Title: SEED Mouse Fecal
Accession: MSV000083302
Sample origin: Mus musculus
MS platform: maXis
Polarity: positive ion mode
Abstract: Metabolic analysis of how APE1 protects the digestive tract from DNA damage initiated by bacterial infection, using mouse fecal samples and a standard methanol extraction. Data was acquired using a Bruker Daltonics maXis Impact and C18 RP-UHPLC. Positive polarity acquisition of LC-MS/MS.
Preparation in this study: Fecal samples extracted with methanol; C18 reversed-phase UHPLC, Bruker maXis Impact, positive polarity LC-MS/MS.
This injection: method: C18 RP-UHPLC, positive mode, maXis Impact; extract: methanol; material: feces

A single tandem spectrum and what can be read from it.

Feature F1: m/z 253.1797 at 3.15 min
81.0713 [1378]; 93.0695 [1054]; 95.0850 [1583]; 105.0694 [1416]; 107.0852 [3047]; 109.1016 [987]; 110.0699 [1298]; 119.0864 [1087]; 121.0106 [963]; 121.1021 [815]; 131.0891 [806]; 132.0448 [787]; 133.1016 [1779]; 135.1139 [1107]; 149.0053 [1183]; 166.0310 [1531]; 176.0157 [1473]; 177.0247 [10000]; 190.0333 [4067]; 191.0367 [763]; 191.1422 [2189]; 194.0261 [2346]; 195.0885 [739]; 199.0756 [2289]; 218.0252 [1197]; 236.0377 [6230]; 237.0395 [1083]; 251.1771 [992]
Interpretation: Ion formula probably C15H25O3+. Some main peaks are unassigned, so the spectrum may be mixed.
